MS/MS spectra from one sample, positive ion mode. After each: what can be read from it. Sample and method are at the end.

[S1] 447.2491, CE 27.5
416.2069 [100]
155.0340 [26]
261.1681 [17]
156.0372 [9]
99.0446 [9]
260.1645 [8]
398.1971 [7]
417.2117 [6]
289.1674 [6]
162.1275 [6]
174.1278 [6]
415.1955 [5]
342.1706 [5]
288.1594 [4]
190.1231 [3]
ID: Ranked ion formulas (unconfirmed): C24H35N2O6+, score 0.57. Assuming C24H35N2O6+: peaks explained: 416.2069 C23H30NO6+, 398.1971 C23H28NO5+, 342.1706 C20H24NO4+, 288.1594 C17H22NO3+, 260.1645 C16H22NO2+, 174.1278 C12H16N+, 162.1275 C11H16N+, 155.0340 C7H7O4+, 99.0446 C5H7O2+. Precursor loses CH5N to 416.2069.

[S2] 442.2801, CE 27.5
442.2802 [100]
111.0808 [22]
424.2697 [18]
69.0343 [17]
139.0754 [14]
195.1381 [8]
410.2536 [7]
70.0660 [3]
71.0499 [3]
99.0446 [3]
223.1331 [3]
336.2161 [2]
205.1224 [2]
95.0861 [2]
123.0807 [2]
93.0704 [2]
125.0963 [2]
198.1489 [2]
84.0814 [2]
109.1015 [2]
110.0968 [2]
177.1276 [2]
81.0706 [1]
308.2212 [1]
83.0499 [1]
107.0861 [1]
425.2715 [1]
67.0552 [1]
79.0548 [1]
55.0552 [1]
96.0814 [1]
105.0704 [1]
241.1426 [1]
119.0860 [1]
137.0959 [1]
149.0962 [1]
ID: Ion C23H40NO7+, likely [M+H]+ of C23H39NO7; structure open.
Peak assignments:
  442.2802 C23H40NO7+ precursor
  424.2697 C23H38NO6+ loss of H2O
  410.2536 C22H36NO6+ loss of CH4O
  336.2161 C19H30NO4+
  308.2212 C18H30NO3+
  241.1426 C13H21O4+
  223.1331 C13H19O3+
  205.1224 C13H17O2+
  198.1489 C11H20NO2+
  195.1381 C12H19O2+
  177.1276 C12H17O+
  149.0962 C10H13O+
  139.0754 C8H11O2+
  137.0959 C9H13O+
  125.0963 C8H13O+
  123.0807 C8H11O+
  119.0860 C9H11+
  111.0808 C7H11O+
  110.0968 C7H12N+
  109.1015 C8H13+
  107.0861 C8H11+
  105.0704 C8H9+
  99.0446 C5H7O2+
  96.0814 C6H10N+
  95.0861 C7H11+
  93.0704 C7H9+
  84.0814 C5H10N+
  83.0499 C5H7O+
  81.0706 C6H9+
  79.0548 C6H7+
  71.0499 C4H7O+
  70.0660 C4H8N+
  69.0343 C4H5O+
  67.0552 C5H7+
  55.0552 C4H7+

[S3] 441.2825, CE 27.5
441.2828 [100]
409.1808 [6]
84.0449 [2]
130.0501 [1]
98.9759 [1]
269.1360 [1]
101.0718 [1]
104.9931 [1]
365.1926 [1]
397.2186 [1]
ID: Fragments with one fitting formula: 130.0501 C5H8NO3+, 84.0449 C4H6NO+. Often a marker: 84.0449 (glutamate or glutamine fragment); isomers are possible.

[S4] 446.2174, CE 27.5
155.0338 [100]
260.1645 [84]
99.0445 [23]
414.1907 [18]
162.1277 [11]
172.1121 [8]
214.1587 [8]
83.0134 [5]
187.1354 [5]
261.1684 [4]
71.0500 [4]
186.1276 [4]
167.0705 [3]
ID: Ranked ion formulas (unconfirmed): C24H32NO7+, score 0.85. Assuming C24H32NO7+: peaks explained: 414.1907 C23H28NO6+, 260.1645 C16H22NO2+, 214.1587 C15H20N+, 172.1121 C12H14N+, 162.1277 C11H16N+, 155.0338 C7H7O4+, 99.0445 C5H7O2+, 83.0134 C4H3O2+. Precursor loses CH4O to 414.1907.

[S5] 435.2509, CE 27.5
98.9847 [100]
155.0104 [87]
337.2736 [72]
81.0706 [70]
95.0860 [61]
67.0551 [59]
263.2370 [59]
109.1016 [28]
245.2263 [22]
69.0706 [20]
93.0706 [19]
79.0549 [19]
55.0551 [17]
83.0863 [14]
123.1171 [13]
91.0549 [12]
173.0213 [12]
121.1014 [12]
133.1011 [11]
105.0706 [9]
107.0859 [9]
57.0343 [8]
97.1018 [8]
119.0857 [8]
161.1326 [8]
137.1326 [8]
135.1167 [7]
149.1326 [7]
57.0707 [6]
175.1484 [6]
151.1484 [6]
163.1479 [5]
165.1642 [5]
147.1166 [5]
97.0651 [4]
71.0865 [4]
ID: Tentatively the lipid LPA 18:2 (C21H39O7P, [M+H]+).
Peak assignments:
  337.2736 C21H37O3+ loss of H3PO4
  263.2370 C18H31O+
  245.2263 C18H29+
  175.1484 C13H19+
  173.0213 C3H10O6P+
  165.1642 C12H21+
  163.1479 C12H19+
  161.1326 C12H17+
  155.0104 C3H8O5P+
  151.1484 C11H19+
  149.1326 C11H17+
  147.1166 C11H15+
  137.1326 C10H17+
  135.1167 C10H15+
  133.1011 C10H13+
  123.1171 C9H15+
  121.1014 C9H13+
  119.0857 C9H11+
  109.1016 C8H13+
  107.0859 C8H11+
  105.0706 C8H9+
  98.9847 H4O4P+
  97.1018 C7H13+
  97.0651 C6H9O+
  95.0860 C7H11+
  93.0706 C7H9+
  91.0549 C7H7+
  83.0863 C6H11+
  81.0706 C6H9+
  79.0549 C6H7+
  69.0706 C5H9+
  67.0551 C5H7+
  57.0707 C4H9+
  57.0343 C3H5O+
  55.0551 C4H7+

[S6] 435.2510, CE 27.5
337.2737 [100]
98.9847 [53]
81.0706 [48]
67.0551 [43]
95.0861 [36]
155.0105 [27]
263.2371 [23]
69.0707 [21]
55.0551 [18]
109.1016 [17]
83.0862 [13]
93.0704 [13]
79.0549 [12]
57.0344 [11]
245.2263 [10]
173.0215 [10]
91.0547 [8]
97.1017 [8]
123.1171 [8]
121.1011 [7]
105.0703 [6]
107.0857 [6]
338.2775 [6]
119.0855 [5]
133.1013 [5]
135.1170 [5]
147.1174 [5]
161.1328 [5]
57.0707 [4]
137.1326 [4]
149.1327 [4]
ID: Tentatively the lipid LPA 18:2 (C21H39O7P, [M+H]+).
Peak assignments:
  337.2737 C21H37O3+ loss of H3PO4
  263.2371 C18H31O+
  245.2263 C18H29+
  173.0215 C3H10O6P+
  161.1328 C12H17+
  155.0105 C3H8O5P+
  147.1174 C11H15+
  137.1326 C10H17+
  135.1170 C10H15+
  133.1013 C10H13+
  123.1171 C9H15+
  121.1011 C9H13+
  119.0855 C9H11+
  109.1016 C8H13+
  107.0857 C8H11+
  105.0703 C8H9+
  98.9847 H4O4P+
  97.1017 C7H13+
  95.0861 C7H11+
  93.0704 C7H9+
  91.0547 C7H7+
  83.0862 C6H11+
  81.0706 C6H9+
  79.0549 C6H7+
  69.0707 C5H9+
  67.0551 C5H7+
  57.0707 C4H9+
  57.0344 C3H5O+
  55.0551 C4H7+

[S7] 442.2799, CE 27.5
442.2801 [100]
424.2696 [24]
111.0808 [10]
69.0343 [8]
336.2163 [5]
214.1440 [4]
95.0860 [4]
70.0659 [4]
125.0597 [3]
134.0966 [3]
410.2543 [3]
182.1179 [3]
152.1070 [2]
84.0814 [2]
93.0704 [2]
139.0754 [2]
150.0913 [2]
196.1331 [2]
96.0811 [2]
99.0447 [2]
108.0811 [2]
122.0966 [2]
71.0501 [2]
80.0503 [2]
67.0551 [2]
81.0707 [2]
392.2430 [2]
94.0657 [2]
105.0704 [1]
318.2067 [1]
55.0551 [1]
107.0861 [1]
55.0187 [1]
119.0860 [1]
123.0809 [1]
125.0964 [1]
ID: Ion C23H40NO7+, likely [M+H]+ of C23H39NO7; structure open.
Peak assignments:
  442.2801 C23H40NO7+ precursor
  424.2696 C23H38NO6+ loss of H2O
  410.2543 C22H36NO6+ loss of CH4O
  392.2430 C22H34NO5+ loss of CH6O2
  336.2163 C19H30NO4+
  214.1440 C11H20NO3+
  196.1331 C11H18NO2+
  182.1179 C10H16NO2+
  152.1070 C9H14NO+
  150.0913 C9H12NO+
  139.0754 C8H11O2+
  134.0966 C9H12N+
  125.0964 C8H13O+
  125.0597 C7H9O2+
  123.0809 C8H11O+
  122.0966 C8H12N+
  119.0860 C9H11+
  111.0808 C7H11O+
  108.0811 C7H10N+
  107.0861 C8H11+
  105.0704 C8H9+
  99.0447 C5H7O2+
  96.0811 C6H10N+
  95.0860 C7H11+
  94.0657 C6H8N+
  93.0704 C7H9+
  84.0814 C5H10N+
  81.0707 C6H9+
  80.0503 C5H6N+
  71.0501 C4H7O+
  70.0659 C4H8N+
  69.0343 C4H5O+
  67.0551 C5H7+
  55.0551 C4H7+
  55.0187 C3H3O+

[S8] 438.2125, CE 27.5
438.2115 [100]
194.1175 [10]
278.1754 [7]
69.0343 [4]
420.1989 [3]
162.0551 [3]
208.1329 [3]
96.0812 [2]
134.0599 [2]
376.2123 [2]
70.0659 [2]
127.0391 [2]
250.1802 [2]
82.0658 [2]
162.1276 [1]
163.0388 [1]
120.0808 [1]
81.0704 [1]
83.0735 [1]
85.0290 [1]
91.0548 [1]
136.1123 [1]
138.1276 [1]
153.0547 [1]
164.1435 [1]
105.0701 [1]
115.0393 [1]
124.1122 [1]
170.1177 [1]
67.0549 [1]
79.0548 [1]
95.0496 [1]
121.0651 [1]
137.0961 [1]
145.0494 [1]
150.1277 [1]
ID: Ion C22H32NO8+, likely [M+H]+ of C22H31NO8; structure open.
Peak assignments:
  438.2115 C22H32NO8+ precursor
  376.2123 C21H30NO5+ loss of CH2O3
  278.1754 C16H24NO3+
  250.1802 C15H24NO2+
  208.1329 C12H18NO2+
  194.1175 C11H16NO2+
  170.1177 C9H16NO2+
  164.1435 C11H18N+
  163.0388 C9H7O3+
  162.1276 C11H16N+
  162.0551 C9H8NO2+
  153.0547 C8H9O3+
  150.1277 C10H16N+
  145.0494 C6H9O4+
  138.1276 C9H16N+
  137.0961 C9H13O+
  136.1123 C9H14N+
  134.0599 C8H8NO+
  127.0391 C6H7O3+
  124.1122 C8H14N+
  121.0651 C8H9O+
  120.0808 C8H10N+
  115.0393 C5H7O3+
  105.0701 C8H9+
  96.0812 C6H10N+
  95.0496 C6H7O+
  91.0548 C7H7+
  85.0290 C4H5O2+
  82.0658 C5H8N+
  81.0704 C6H9+
  79.0548 C6H7+
  70.0659 C4H8N+
  69.0343 C4H5O+
  67.0549 C5H7+

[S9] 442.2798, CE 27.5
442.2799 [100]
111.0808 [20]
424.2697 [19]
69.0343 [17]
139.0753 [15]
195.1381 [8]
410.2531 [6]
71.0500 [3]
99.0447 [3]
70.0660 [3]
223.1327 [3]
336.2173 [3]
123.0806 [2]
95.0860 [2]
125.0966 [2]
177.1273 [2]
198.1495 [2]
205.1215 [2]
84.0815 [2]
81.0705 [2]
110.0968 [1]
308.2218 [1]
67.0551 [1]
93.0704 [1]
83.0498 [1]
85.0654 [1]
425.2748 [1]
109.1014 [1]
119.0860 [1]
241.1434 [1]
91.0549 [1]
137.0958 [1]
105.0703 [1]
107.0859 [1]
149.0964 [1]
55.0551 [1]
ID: Ion C23H40NO7+, likely [M+H]+ of C23H39NO7; structure open.
Peak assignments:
  442.2799 C23H40NO7+ precursor
  424.2697 C23H38NO6+ loss of H2O
  410.2531 C22H36NO6+ loss of CH4O
  336.2173 C19H30NO4+
  308.2218 C18H30NO3+
  241.1434 C13H21O4+
  223.1327 C13H19O3+
  205.1215 C13H17O2+
  198.1495 C11H20NO2+
  195.1381 C12H19O2+
  177.1273 C12H17O+
  149.0964 C10H13O+
  139.0753 C8H11O2+
  137.0958 C9H13O+
  125.0966 C8H13O+
  123.0806 C8H11O+
  119.0860 C9H11+
  111.0808 C7H11O+
  110.0968 C7H12N+
  109.1014 C8H13+
  107.0859 C8H11+
  105.0703 C8H9+
  99.0447 C5H7O2+
  95.0860 C7H11+
  93.0704 C7H9+
  91.0549 C7H7+
  85.0654 C5H9O+
  84.0815 C5H10N+
  83.0498 C5H7O+
  81.0705 C6H9+
  71.0500 C4H7O+
  70.0660 C4H8N+
  69.0343 C4H5O+
  67.0551 C5H7+

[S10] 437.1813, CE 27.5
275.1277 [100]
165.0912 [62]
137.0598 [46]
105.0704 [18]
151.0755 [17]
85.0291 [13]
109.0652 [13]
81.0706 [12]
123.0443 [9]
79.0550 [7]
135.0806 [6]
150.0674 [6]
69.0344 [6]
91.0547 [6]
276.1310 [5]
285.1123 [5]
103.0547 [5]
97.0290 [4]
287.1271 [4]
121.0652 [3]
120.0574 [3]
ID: Ion C22H29O9+, likely [M+H]+ of C22H28O9; structure open. Likely class: Stilbenes.
Possible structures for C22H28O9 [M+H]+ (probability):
  COc1ccc(CCc2cc(O)cc(OC3OC(CO)C(O)C(O)C3O)c2)cc1OC (0.13)
  not listed (0.87)
Peak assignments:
  285.1123 C17H17O4+
  275.1277 C16H19O4+
  165.0912 C10H13O2+
  151.0755 C9H11O2+
  137.0598 C8H9O2+
  135.0806 C9H11O+
  123.0443 C7H7O2+
  109.0652 C7H9O+
  105.0704 C8H9+
  103.0547 C8H7+
  91.0547 C7H7+
  85.0291 C4H5O2+
  81.0706 C6H9+
  79.0550 C6H7+
  69.0344 C4H5O+

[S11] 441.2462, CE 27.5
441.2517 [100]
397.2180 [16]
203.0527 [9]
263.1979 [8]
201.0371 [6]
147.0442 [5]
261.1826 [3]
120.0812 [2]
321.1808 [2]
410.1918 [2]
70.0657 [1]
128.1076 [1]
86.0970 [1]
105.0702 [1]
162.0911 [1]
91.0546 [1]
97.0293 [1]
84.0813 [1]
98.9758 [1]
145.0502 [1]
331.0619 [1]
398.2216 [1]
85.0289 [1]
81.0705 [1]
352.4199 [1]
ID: Precursor loses C6H12O6 to 261.1826. Fragments with one fitting formula: 128.1076 C7H14NO+, 120.0812 C8H10N+, 105.0702 C8H9+, 91.0546 C7H7+, 86.0970 C5H12N+, 84.0813 C5H10N+, 70.0657 C4H8N+.

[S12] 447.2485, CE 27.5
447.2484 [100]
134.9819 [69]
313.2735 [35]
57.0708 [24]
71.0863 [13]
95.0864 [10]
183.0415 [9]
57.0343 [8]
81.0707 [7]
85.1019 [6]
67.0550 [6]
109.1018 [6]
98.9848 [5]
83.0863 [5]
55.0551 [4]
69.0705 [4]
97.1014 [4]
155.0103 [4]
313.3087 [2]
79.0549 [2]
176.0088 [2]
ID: [M+Na]+ of C20H41O7P; a weak lead is CCCCCCCCCCCCCCCC(=O)OCC(O)COP(=O)(O)OC or something close to it. Likely class: Glycerophospholipids.
Possible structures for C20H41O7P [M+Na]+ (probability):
  CCCCCCCCCCCCCCCC(=O)OCC(O)COP(=O)(O)OC (0.51)
  CCCCCCCCCCCCCCCC(=O)OC(CO)COP(=O)(O)OC (in silico) (0.05)
  not listed (0.44)
Peak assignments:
  447.2484 C20H41NaO7P+ precursor
  313.2735 C19H37O3+
  134.9819 CH5NaO4P+
  109.1018 C8H13+
  97.1014 C7H13+
  95.0864 C7H11+
  85.1019 C6H13+
  83.0863 C6H11+
  81.0707 C6H9+
  71.0863 C5H11+
  69.0705 C5H9+
  67.0550 C5H7+
  57.0708 C4H9+
  57.0343 C3H5O+
  55.0551 C4H7+

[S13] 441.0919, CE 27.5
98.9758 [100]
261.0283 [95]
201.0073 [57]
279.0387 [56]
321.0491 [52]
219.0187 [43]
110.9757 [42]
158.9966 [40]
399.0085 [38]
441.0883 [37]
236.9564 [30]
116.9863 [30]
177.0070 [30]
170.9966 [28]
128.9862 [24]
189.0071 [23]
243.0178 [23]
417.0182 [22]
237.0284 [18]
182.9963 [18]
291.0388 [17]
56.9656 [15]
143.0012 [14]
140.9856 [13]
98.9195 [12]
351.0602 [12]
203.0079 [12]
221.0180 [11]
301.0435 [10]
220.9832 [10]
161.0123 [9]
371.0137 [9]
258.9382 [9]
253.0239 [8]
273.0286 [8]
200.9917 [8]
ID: Reads as metal adduct ion.

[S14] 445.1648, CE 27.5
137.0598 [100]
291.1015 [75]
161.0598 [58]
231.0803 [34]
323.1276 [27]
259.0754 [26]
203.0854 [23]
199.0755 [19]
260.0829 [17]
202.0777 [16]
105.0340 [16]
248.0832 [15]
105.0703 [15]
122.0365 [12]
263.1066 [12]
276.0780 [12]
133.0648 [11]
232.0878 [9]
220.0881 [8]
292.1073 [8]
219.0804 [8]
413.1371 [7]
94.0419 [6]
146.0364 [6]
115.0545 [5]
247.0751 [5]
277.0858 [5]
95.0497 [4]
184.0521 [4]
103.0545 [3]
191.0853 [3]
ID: Ion C27H25O6+, likely [M+H]+ of C27H24O6; structure open.
Peak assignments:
  413.1371 C26H21O5+ loss of CH4O
  323.1276 C20H19O4+
  291.1015 C19H15O3+
  277.0858 C18H13O3+
  276.0780 C18H12O3+•
  263.1066 C18H15O2+
  260.0829 C18H12O2+•
  259.0754 C18H11O2+
  248.0832 C17H12O2+•
  247.0751 C17H11O2+
  231.0803 C17H11O+
  219.0804 C16H11O+
  203.0854 C16H11+
  202.0777 C16H10+•
  199.0755 C13H11O2+
  161.0598 C10H9O2+
  137.0598 C8H9O2+
  133.0648 C9H9O+
  122.0365 C7H6O2+•
  115.0545 C9H7+
  105.0703 C8H9+
  105.0340 C7H5O+
  95.0497 C6H7O+

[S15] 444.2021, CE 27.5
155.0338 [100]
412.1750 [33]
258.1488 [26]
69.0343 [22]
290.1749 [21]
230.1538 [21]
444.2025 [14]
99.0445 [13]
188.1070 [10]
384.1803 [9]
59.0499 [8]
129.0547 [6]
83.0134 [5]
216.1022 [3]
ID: Ion C24H30NO7+, likely [M+H]+ of C24H29NO7; structure open.
Peak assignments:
  444.2025 C24H30NO7+ precursor
  412.1750 C23H26NO6+ loss of CH4O
  384.1803 C22H26NO5+ loss of C2H4O2
  290.1749 C17H24NO3+
  258.1488 C16H20NO2+
  230.1538 C15H20NO+
  188.1070 C12H14NO+
  155.0338 C7H7O4+
  129.0547 C6H9O3+
  99.0445 C5H7O2+
  83.0134 C4H3O2+
  69.0343 C4H5O+
  59.0499 C3H7O+

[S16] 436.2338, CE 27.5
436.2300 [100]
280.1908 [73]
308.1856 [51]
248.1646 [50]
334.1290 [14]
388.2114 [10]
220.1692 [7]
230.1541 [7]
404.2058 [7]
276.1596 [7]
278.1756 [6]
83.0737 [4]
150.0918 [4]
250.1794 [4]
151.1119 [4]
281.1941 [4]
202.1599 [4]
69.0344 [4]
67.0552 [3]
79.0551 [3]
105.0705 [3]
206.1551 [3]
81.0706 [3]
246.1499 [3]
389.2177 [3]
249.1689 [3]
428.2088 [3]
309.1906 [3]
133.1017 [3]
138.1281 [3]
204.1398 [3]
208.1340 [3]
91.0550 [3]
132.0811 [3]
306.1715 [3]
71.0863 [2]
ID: Ranked ion formulas (unconfirmed): C23H34NO7+, score 0.48. Fragments with one fitting formula: 151.1119 C10H15O+, 150.0918 C9H12NO+.

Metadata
Species named by the depositors: Stemona japonica
Instrument: Q Exactive
Study: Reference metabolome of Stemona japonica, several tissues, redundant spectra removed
